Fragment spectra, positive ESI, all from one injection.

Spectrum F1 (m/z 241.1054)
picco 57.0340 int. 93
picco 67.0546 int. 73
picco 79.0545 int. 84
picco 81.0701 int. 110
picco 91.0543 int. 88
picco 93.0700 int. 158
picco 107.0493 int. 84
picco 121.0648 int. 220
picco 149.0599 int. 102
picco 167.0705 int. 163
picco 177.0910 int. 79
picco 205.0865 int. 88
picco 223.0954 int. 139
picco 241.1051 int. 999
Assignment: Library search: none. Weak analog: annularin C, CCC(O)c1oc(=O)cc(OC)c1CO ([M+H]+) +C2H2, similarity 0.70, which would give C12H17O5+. Ranked ion formulas (unconfirmed): C12H17O5+ (100% of fragment height). The first would be C12H16O5 as [M+H]+. Assuming C12H17O5+: fragments: 223.0954 C12H15O4+, 167.0705 C9H11O3+, 149.0599 C9H9O2+, 121.0648 C8H9O+, 93.0700 C7H9+, 81.0701 C6H9+. Losses from the precursor: H2O to 223.0954. Elutes at 1.5 min.

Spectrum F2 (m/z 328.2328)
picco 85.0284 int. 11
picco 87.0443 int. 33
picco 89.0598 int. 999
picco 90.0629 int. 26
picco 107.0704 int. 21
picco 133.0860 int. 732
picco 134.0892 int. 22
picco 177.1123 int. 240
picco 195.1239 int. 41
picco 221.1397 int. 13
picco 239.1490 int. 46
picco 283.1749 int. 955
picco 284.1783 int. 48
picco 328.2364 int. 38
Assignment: Fragments: 283.1749 C12H27O7+, 89.0598 C4H9O2+. [M+NH4]+ of C14H30O7; best candidate, uncertain: CCOCCOCCOCCOCCOCCOCCO. Elutes at 1.5 min.
Ranked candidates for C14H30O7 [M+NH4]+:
CCOCCOCCOCCOCCOCCOCCO: 0.63
something else: 0.37

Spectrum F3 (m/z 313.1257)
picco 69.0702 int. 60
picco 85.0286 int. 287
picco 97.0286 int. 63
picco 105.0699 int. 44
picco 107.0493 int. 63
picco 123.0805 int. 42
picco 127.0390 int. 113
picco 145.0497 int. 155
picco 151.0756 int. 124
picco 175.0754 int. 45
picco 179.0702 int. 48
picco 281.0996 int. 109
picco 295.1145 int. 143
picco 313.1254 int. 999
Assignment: Ion formula probably C11H17N6O5+. This ion alone may not settle the call. Elutes at 1.5 min.

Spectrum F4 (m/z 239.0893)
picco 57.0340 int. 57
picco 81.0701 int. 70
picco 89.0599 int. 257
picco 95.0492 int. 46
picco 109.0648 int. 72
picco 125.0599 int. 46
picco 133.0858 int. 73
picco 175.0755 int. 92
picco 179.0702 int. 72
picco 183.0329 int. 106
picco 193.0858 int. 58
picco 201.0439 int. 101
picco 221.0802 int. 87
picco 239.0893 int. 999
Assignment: Ion formula probably C10H16NaO5+. This scan alone may not settle the call. Elutes at 1.5 min.

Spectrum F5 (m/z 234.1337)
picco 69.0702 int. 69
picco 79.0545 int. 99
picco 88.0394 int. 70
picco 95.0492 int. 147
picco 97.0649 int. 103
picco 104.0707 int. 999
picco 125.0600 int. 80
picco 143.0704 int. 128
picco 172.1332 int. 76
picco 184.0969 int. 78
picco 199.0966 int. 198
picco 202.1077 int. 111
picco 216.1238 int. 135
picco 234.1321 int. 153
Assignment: Fragments: 199.0966 C10H15O4+, 104.0707 C4H10NO2+. [M+H]+ of C10H19NO5; best candidate, uncertain: Methyl pantothenate, COC(=O)CCNC(=O)C(O)C(C)(C)CO. Class: Carboxylic acids and derivatives. Elutes at 1.5 min.
Ranked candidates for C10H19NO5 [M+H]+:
Methyl pantothenate, COC(=O)CCNC(=O)C(O)C(C)(C)CO: 0.59
something else: 0.41

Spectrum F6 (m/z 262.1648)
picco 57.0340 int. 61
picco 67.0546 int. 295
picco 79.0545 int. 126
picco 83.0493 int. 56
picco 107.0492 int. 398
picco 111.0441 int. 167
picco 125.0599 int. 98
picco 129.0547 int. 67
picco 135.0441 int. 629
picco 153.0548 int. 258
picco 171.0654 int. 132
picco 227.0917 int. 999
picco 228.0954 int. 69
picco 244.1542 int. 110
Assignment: Likely formula C12H20O5 ([M+NH4]+, ion C12H24NO5+). This scan alone may not settle the call. Elutes at 1.5 min.

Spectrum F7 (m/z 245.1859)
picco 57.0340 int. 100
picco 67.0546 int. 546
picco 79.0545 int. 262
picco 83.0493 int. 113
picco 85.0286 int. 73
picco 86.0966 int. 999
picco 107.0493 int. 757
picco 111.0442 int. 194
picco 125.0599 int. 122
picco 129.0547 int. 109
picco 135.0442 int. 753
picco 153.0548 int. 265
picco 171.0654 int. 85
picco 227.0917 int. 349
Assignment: [M+H]+ of C12H24N2O3; a weak lead is H-Leu-Ile-OH, CCC(C)C(NC(=O)C(N)CC(C)C)C(=O)O or something close to it. Class: Carboxylic acids and derivatives. This scan alone may not settle the call. Elutes at 1.5 min.
Ranked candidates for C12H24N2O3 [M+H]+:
Leucylleucine, CC(C)CC(N)C(=O)NC(CC(C)C)C(=O)O: 0.16
H-Leu-Ile-OH, CCC(C)C(NC(=O)C(N)CC(C)C)C(=O)O: 0.05
something else: 0.79

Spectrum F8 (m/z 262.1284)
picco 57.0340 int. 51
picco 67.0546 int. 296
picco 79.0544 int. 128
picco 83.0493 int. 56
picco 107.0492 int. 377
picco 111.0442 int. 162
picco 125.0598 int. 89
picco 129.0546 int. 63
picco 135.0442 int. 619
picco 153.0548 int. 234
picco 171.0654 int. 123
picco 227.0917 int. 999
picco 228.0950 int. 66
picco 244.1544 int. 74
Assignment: Ion formula probably C11H20NO6+. This ion alone may not settle the call. Elutes at 1.5 min.

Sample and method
Source given for the study: environmental samples
Acquired on: Q Exactive
Preparation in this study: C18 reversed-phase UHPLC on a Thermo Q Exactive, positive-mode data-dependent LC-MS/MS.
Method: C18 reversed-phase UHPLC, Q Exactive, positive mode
Study: EMP 500 Metabolomics
Tags: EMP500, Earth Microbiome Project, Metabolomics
